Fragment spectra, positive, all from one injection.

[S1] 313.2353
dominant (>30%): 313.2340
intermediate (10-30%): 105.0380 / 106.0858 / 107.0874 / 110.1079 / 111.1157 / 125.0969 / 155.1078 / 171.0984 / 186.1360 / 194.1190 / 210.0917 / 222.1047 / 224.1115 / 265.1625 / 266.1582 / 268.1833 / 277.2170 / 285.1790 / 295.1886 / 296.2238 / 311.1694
Ion formula C16H34NaO4+; adduct and structure open. Another ion of the same compound would help confirm this. Some main peaks are unassigned, so the spectrum may be mixed. Observed at 378 s.

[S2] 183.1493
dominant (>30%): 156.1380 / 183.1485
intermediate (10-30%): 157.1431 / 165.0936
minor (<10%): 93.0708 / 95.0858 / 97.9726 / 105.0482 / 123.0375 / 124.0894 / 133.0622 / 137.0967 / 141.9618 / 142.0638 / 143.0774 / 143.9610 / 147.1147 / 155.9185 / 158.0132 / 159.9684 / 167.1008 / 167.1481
Best ion formula, uncertain: C10H19N2O+. Observed at 388 s.
Annotated peaks: m/z 183.1485 C10H19N2O+ precursor; m/z 156.1380 C9H18NO+ (loss of HCN); m/z 137.0967 C9H13O+ (loss of CH6N2); m/z 95.0858 C7H11+ (loss of C3H8N2O); m/z 93.0708 C7H9+ (loss of C3H10N2O)

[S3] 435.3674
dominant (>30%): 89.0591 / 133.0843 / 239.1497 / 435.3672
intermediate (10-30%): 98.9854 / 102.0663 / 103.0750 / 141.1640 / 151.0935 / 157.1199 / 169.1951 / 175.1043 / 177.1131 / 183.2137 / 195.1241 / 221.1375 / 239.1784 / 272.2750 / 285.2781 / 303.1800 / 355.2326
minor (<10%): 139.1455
Ion C24H51O6+, likely [M+H]+ of C24H50O6; structure open. Observed at 459 s.

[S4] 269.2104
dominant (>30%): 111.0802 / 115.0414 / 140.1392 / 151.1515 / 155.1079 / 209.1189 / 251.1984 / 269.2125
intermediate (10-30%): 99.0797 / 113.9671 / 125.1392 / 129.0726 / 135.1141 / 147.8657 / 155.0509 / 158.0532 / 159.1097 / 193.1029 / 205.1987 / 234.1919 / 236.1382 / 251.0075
Best ion formula, uncertain: C16H29O3+. Some main peaks are unassigned, so the spectrum may be mixed. Observed at 365 s.

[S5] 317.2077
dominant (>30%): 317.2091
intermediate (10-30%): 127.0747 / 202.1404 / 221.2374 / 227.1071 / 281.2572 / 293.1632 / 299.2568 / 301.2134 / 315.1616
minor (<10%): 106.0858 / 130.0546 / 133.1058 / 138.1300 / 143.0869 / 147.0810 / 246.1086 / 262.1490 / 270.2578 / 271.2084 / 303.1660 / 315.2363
Best ion formula, uncertain: C18H30NaO3+. Another ion of the same compound would help confirm this. Observed at 386 s.

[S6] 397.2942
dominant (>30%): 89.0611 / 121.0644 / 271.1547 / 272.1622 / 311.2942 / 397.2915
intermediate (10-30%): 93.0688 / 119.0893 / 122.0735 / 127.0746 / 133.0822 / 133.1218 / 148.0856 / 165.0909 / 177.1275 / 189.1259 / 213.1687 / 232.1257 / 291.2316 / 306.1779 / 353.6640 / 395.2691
Precursor loses C3H2O3 to 311.2942. Formula candidates: C23H41O5+ (score 0.80, explains 59%). The first would be C23H40O5 as [M+H]+. Assuming C23H41O5+: assigned ions: 311.2942 C20H39O2+, 291.2316 C19H31O2+, 271.1547 C14H23O5+, 177.1275 C12H17O+, 165.0909 C10H13O2+, 133.1218 C7H17O2+, 127.0746 C7H11O2+, 121.0644 C8H9O+, 93.0688 C7H9+. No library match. Observed at 410 s.

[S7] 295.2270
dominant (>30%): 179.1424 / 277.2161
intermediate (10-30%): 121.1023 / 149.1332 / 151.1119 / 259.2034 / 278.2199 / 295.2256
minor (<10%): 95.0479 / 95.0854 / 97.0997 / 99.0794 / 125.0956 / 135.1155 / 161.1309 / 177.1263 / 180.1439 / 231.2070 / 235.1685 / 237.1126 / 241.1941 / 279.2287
Ion C18H31O3+, likely [M+H]+ of C18H30O3; structure open. Observed at 386 s.
Annotated peaks: m/z 295.2256 C18H31O3+ precursor; m/z 277.2161 C18H29O2+ (loss of H2O); m/z 241.1941 C18H25+ (loss of 3 H2O); m/z 235.1685 C15H23O2+ (loss of C3H8O); m/z 179.1424 C12H19O+; m/z 177.1263 C12H17O+; m/z 151.1119 C10H15O+; m/z 149.1332 C11H17+; m/z 125.0956 C8H13O+; m/z 99.0794 C6H11O+; m/z 95.0854 C7H11+

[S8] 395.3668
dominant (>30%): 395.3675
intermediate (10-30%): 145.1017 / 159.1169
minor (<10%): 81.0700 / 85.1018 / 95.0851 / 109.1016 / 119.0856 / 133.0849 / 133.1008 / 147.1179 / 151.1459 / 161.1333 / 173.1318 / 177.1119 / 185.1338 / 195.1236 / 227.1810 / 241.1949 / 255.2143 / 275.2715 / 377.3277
Best ion formula, uncertain: C29H47+. Likely class: Steroids and steroid derivatives. This scan alone may not settle the call. Observed at 442 s.
Structure candidates, most likely first: Ikshusterol, CCC(CCC(C)C1CCC2C3C(O)C=C4CC(O)CCC4(C)C3CCC12C)C(C)C as [M+H-2H2O]+ (15%); Stigmast-4-ene-3,6-diol, CCC(CCC(C)C1CCC2C3CC(O)C4=CC(O)CCC4(C)C3CCC12C)C(C)C as [M+H-2H2O]+ (4%); CCC(CCC(C)C1CCC2C3C=CC4=CC=CCC4(C)C3CCC12C)C(C)C as [M+H]+ (3%); something else (78%)
Annotated peaks: m/z 395.3675 C29H47+ precursor; m/z 241.1949 C18H25+; m/z 173.1318 C13H17+; m/z 161.1333 C12H17+; m/z 159.1169 C12H15+; m/z 147.1179 C11H15+; m/z 145.1017 C11H13+; m/z 133.1008 C10H13+; m/z 119.0856 C9H11+; m/z 109.1016 C8H13+; m/z 95.0851 C7H11+; m/z 85.1018 C6H13+; m/z 81.0700 C6H9+

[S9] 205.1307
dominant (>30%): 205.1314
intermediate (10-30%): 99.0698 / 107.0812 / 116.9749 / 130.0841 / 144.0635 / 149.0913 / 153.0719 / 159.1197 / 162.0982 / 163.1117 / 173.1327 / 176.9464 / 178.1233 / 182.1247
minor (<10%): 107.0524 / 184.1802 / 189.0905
Best ion formula, uncertain: C10H18N2NaO+. Another ion of the same compound would help confirm this. Some main peaks are unassigned, so the spectrum may be mixed. Observed at 386 s.

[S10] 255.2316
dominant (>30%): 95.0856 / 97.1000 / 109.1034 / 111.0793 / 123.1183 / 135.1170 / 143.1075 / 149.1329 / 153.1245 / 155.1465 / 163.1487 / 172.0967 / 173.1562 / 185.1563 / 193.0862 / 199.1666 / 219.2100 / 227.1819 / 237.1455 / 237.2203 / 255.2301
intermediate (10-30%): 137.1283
Ion formula C16H31O2+; adduct and structure open. Some main peaks are unassigned, so the spectrum may be mixed. Observed at 375 s.

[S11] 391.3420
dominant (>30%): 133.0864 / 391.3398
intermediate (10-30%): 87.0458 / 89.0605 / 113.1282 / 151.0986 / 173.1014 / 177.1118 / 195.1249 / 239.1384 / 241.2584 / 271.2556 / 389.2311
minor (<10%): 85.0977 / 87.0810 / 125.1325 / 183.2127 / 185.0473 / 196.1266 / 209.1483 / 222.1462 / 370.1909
Best ion formula, uncertain: C22H47O5+. Observed at 460 s.

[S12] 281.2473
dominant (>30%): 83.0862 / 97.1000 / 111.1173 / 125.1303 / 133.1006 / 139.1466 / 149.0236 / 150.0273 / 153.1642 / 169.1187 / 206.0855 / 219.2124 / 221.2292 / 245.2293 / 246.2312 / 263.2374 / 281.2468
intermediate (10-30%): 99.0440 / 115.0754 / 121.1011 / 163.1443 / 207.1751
Ion formula C18H33O2+; adduct and structure open. Observed at 394 s.

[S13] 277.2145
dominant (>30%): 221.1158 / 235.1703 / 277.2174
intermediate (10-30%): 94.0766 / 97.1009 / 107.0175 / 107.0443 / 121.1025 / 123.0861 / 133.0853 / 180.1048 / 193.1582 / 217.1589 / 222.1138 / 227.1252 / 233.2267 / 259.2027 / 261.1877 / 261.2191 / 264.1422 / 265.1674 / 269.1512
Ion formula C18H29O2+; adduct and structure open. This scan alone may not settle the call. Some main peaks are unassigned, so the spectrum may be mixed. Observed at 385 s.

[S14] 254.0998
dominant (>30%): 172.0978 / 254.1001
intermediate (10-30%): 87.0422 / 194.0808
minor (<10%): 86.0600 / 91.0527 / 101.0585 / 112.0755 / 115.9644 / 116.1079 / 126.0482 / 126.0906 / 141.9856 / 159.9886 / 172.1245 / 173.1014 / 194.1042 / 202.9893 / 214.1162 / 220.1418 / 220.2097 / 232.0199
[M+Na]+ of C10H17NO5; best candidate, uncertain: 2-[acetyl(2-acetyloxyethyl)amino]ethyl acetate, CC(=O)OCCN(CCOC(C)=O)C(C)=O. Likely class: Carboxylic acids and derivatives. This scan alone may not settle the call. Observed at 514 s.
Structure candidates for C10H17NO5 [M+Na]+, most likely first: 2-[acetyl(2-acetyloxyethyl)amino]ethyl acetate, CC(=O)OCCN(CCOC(C)=O)C(C)=O (53%); something else (47%)
Annotated peaks: m/z 254.1001 C10H17NNaO5+ precursor; m/z 194.0808 C10H12NO3+ (loss of H5NaO2); m/z 172.0978 C8H14NO3+ (loss of C2H3NaO2); m/z 126.0906 C7H12NO+; m/z 116.1079 C6H14NO+; m/z 112.0755 C6H10NO+; m/z 86.0600 C4H8NO+

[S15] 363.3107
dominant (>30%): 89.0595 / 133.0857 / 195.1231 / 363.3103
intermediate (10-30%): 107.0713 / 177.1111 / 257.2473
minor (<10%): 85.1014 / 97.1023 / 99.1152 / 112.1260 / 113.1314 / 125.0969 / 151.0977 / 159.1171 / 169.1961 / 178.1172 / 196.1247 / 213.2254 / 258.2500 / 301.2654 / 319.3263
Tentatively 3,6,9,12-Tetraoxatetracosan-1-ol, CCCCCCCCCCCCOCCOCCOCCOCCO or a related isomer (C20H42O5, [M+H]+). Likely class: Organooxygen compounds. Observed at 418 s.
Structure candidates for C20H42O5 [M+H]+, most likely first: 3,6,9,12-Tetraoxatetracosan-1-ol, CCCCCCCCCCCCOCCOCCOCCOCCO (40%); something else (60%)
Annotated peaks: m/z 363.3103 C20H43O5+ precursor; m/z 257.2473 C16H33O2+; m/z 195.1231 C8H19O5+; m/z 169.1961 C12H25+; m/z 159.1171 C12H15+; m/z 125.0969 C8H13O+; m/z 113.1314 C8H17+; m/z 107.0713 C4H11O3+; m/z 85.1014 C6H13+

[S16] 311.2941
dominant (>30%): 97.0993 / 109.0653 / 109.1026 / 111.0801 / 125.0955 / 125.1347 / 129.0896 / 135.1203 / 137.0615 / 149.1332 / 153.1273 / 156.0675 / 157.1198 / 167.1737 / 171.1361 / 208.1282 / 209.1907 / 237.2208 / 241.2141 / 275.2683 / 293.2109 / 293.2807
Ion formula C20H39O2+; adduct and structure open. Observed at 441 s.

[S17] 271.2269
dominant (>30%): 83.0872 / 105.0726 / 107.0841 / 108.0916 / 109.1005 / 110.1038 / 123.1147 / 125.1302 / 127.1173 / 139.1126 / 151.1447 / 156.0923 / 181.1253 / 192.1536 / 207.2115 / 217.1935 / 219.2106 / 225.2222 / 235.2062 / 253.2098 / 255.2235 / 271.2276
Best ion formula, uncertain: C16H31O3+. Some main peaks are unassigned, so the spectrum may be mixed. Observed at 386 s.

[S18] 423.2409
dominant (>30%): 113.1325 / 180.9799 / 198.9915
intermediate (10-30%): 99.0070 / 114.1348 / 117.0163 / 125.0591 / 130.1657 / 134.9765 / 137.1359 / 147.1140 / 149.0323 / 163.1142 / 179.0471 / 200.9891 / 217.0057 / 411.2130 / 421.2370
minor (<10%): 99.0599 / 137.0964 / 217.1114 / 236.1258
[M+H]+ of C20H38O7S; best candidate, uncertain: Docusate, CCCCC(CC)COC(=O)CC(C(=O)OCC(CC)CCCC)S(=O)(=O)O. Likely class: Fatty Acyls. Observed at 387 s.
Structure candidates for C20H38O7S [M+H]+, most likely first: Docusate, CCCCC(CC)COC(=O)CC(C(=O)OCC(CC)CCCC)S(=O)(=O)O (56%); 1,4-dioctoxy-1,4-dioxobutane-2-sulfonic acid, CCCCCCCCOC(=O)CC(C(=O)OCCCCCCCC)S(=O)(=O)O (12%); something else (32%)
Annotated peaks: m/z 198.9915 C4H7O7S+; m/z 180.9799 C4H5O6S+; m/z 163.1142 C8H19OS+; m/z 137.0964 C9H13O+; m/z 125.0591 C7H9O2+; m/z 113.1325 C8H17+; m/z 99.0070 C4H3O3+

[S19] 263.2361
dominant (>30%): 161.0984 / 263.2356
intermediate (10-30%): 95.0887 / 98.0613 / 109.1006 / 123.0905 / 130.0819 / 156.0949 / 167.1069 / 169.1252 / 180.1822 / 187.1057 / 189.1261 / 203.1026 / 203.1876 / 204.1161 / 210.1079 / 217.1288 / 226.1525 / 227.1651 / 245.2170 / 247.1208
Ion formula C18H31O+; adduct and structure open. This scan alone may not settle the call. Some main peaks are unassigned, so the spectrum may be mixed. Observed at 385 s.

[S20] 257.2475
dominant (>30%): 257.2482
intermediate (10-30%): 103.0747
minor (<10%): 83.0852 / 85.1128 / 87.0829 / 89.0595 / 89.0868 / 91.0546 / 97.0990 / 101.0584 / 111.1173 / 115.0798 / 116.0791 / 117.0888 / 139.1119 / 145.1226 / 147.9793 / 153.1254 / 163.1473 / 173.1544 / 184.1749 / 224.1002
Ion formula C16H33O2+; adduct and structure open. Observed at 475 s.

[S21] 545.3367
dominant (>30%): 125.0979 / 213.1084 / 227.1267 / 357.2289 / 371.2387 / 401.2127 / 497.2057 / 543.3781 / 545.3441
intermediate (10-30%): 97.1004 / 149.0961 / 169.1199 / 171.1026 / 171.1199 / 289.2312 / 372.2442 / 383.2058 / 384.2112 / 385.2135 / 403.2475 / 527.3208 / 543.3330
By mass alone: 97.1004 C7H13+. Formula: undetermined. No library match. Observed at 390 s.

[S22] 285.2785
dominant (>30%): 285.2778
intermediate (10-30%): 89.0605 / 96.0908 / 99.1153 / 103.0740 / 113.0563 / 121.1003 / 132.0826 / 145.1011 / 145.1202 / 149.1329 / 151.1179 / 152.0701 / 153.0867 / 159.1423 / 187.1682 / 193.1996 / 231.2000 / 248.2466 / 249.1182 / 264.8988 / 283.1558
Best ion formula, uncertain: C18H37O2+. Some main peaks are unassigned, so the spectrum may be mixed. Observed at 513 s.

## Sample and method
Listed for the study as a whole: Homo sapiens, environmental samples
Mass spectrometer: maXis
Preparation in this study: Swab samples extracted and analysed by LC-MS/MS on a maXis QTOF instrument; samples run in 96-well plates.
Material: house wall surface
Project: Amazon skin and environmental samples
